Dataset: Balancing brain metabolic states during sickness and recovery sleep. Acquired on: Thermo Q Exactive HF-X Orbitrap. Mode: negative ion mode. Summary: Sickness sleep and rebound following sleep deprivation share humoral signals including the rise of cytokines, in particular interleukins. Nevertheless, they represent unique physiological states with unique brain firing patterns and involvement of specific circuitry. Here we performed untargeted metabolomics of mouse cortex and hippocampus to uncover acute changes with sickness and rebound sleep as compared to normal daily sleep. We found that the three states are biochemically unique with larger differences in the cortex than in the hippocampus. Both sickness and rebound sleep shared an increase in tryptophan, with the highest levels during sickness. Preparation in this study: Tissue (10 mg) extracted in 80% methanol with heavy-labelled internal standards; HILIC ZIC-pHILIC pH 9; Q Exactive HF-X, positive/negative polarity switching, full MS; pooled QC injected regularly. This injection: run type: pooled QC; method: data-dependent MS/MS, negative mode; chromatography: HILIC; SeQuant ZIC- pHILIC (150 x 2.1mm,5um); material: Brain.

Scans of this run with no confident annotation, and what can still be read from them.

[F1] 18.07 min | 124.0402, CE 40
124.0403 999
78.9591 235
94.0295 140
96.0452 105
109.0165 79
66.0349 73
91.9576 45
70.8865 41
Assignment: Composition C6H6NO2-; not identified further. Confidence 1.00.
Peaks: 66.0349 C4H4N- (C2H2O2 lost); 94.0295 C5H4NO- (CH2O lost); 96.0452 C5H6NO- (CO lost); 109.0165 C5H3NO2-•; 124.0403 C6H6NO2- (precursor)

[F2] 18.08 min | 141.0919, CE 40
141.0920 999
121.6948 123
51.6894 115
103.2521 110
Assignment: Composition C8H13O2-; not identified further. A better scan would help confirm this.

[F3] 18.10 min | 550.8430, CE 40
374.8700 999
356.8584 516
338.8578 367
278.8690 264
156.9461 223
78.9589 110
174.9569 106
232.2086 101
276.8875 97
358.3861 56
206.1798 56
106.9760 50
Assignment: Reads as inorganic or metal-containing ion. Confidence 0.80. The spectrum may be mixed.

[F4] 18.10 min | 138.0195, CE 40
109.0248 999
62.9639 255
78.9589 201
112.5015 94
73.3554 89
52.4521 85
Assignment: Ion C6H4NO3-, likely [M-H]- of C6H5NO3; structure open. Much of the strong signal is not assigned to this ion.

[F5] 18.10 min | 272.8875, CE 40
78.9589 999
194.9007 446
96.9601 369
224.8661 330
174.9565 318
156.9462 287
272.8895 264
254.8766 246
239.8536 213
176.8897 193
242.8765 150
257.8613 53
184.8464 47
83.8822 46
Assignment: Reads as inorganic or metal-containing ion. Confidence 0.80.

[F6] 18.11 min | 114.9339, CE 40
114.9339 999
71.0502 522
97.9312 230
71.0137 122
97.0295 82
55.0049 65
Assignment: No confident match or formula. The spectrum may be mixed.

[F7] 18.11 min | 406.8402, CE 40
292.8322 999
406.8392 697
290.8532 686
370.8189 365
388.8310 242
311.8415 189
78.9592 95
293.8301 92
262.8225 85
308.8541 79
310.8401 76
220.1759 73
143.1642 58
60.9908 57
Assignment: Reads as inorganic or metal-containing ion. Confidence 0.80.

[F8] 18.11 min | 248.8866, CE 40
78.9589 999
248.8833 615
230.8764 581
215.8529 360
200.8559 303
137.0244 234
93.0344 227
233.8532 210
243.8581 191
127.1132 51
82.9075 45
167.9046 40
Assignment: Reads as inorganic or metal-containing ion. Confidence 0.80.

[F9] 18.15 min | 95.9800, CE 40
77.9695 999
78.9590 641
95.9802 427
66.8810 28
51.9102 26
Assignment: Reads as inorganic or metal-containing ion. Confidence 0.65.

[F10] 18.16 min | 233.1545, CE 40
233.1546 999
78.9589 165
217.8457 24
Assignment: Composition C15H21O2-; not identified further. A better scan would help confirm this.

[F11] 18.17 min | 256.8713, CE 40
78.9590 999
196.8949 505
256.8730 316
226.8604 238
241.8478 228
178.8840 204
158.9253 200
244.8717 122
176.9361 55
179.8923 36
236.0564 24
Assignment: Reads as inorganic or metal-containing ion. Confidence 0.80.

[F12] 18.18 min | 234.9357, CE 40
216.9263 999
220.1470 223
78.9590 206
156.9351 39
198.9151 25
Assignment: Reads as inorganic or metal-containing ion. Confidence 0.80.

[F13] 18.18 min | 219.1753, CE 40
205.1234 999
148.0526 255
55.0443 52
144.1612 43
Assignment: Best ion formula, uncertain: C15H23O-. Much of the strong signal is not assigned to this ion.

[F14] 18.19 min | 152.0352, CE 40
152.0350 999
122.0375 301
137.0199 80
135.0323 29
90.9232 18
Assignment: Ion C7H6NO3-, likely [M-H]- of C7H7NO3; structure open.

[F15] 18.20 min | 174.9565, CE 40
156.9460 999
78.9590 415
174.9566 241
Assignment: [M-H]- of CH6O6P2, probably Medronic acid, O=P(O)(O)CP(=O)(O)O. Confidence 0.81.
Structure candidates for CH6O6P2 [M-H]-, most likely first: Medronic acid, O=P(O)(O)CP(=O)(O)O: 81%; something else: 19%
Peaks: 78.9590 O3P- metaphosphate; 156.9460 CH3O5P2- (H2O lost); 174.9566 CH5O6P2- (precursor)

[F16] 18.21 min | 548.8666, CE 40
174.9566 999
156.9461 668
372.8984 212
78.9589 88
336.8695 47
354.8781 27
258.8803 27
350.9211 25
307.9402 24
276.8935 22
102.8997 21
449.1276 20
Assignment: Reads as inorganic or metal-containing ion. Confidence 0.80.

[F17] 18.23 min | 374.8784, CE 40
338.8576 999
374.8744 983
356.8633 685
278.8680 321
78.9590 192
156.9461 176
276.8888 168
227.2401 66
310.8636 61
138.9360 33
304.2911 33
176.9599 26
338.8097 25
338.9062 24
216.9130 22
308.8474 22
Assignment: Reads as inorganic or metal-containing ion. Confidence 0.80.

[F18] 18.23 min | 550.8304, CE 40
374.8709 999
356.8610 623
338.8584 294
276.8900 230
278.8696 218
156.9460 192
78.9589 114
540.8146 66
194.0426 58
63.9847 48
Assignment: Reads as inorganic or metal-containing ion. Confidence 0.80. The spectrum may be mixed.

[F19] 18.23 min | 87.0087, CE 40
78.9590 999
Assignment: Best ion formula, uncertain: C3H3O3-. Much of the strong signal is not assigned to this ion. The spectrum may be mixed.
